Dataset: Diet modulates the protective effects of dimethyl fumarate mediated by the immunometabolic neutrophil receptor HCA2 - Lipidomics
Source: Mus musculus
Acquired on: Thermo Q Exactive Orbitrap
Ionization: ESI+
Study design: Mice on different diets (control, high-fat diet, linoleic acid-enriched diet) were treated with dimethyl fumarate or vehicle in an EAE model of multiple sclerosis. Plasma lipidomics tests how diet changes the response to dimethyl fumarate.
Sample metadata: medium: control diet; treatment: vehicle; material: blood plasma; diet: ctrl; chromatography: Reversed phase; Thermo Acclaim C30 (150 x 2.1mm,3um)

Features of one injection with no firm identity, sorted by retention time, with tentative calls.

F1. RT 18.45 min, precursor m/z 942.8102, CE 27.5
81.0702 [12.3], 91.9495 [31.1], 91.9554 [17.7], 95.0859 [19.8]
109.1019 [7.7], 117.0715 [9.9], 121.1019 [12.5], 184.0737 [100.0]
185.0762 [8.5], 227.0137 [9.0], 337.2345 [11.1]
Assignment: Small ions: 121.1019 C9H13+, 109.1019 C8H13+, 95.0859 C7H11+, 81.0702 C6H9+. The spectrum may be mixed.

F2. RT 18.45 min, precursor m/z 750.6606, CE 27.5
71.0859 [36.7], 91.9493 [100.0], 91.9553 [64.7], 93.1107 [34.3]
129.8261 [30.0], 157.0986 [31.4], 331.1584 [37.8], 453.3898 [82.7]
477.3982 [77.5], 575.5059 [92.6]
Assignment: Best ion formula, uncertain: C46H88NO6+.

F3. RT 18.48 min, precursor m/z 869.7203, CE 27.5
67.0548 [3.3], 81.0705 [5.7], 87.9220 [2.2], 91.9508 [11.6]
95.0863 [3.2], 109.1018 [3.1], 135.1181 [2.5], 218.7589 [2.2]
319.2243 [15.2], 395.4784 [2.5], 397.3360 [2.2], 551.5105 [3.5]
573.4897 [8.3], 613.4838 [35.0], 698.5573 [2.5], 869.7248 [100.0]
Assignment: Small ions: 135.1181 C10H15+, 109.1018 C8H13+, 95.0863 C7H11+, 81.0705 C6H9+, 67.0548 C5H7+.

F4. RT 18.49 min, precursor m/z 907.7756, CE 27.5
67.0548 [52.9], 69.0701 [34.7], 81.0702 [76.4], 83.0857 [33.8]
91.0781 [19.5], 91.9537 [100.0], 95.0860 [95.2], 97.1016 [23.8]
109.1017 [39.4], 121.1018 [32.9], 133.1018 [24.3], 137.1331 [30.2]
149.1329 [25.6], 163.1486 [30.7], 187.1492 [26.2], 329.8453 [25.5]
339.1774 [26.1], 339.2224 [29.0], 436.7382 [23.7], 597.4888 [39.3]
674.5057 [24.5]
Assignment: Small ions: 163.1486 C12H19+, 149.1329 C11H17+, 137.1331 C10H17+, 133.1018 C10H13+, 121.1018 C9H13+, 109.1017 C8H13+, 97.1016 C7H13+, 95.0860 C7H11+, 83.0857 C6H11+, 81.0702 C6H9+, 69.0701 C5H9+, 67.0548 C5H7+.

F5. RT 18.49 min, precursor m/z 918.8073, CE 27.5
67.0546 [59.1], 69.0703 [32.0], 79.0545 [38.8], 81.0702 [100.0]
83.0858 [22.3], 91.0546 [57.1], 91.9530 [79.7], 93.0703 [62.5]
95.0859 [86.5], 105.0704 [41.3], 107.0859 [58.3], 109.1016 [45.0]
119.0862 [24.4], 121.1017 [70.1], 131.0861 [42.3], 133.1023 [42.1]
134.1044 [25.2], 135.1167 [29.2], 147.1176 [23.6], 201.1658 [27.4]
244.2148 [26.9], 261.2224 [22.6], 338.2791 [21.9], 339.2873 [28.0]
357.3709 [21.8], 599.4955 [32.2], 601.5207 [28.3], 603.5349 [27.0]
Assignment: Likely formula C57H104O7 ([M+NH4]+, ion C57H108NO7+). A better scan would help confirm this. The spectrum may be mixed.
Peak formulas, by exact mass: m/z 603.5349 C39H71O4+; m/z 601.5207 C39H69O4+; m/z 261.2224 C18H29O+; m/z 201.1658 C15H21+; m/z 147.1176 C11H15+; m/z 135.1167 C10H15+; m/z 133.1023 C10H13+; m/z 131.0861 C10H11+; m/z 121.1017 C9H13+; m/z 119.0862 C9H11+; m/z 109.1016 C8H13+; m/z 107.0859 C8H11+; m/z 105.0704 C8H9+; m/z 95.0859 C7H11+; m/z 93.0703 C7H9+; m/z 91.0546 C7H7+; m/z 83.0858 C6H11+; m/z 81.0702 C6H9+; m/z 79.0545 C6H7+; m/z 69.0703 C5H9+; m/z 67.0546 C5H7+

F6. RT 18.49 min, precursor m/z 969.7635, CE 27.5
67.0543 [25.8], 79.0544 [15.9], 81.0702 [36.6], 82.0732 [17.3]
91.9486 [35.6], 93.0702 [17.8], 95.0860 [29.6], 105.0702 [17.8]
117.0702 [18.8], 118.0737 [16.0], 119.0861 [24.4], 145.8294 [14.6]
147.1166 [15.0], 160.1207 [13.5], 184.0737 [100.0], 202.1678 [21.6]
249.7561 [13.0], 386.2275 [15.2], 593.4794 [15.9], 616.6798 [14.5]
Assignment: Small ions: 119.0861 C9H11+, 117.0702 C9H9+, 105.0702 C8H9+, 95.0860 C7H11+, 93.0702 C7H9+, 81.0702 C6H9+, 79.0544 C6H7+, 67.0543 C5H7+.

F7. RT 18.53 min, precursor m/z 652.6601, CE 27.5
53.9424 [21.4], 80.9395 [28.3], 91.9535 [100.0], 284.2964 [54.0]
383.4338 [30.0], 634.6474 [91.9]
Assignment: Best ion formula, uncertain: C42H86NO3+.

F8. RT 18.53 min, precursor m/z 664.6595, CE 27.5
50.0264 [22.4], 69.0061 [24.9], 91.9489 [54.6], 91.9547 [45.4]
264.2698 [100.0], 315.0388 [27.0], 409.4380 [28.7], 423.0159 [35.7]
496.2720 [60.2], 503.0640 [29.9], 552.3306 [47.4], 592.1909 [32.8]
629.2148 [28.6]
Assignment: Best ion formula, uncertain: C43H86NO3+. A better scan would help confirm this. Some main peaks are unassigned, so the spectrum may be mixed.
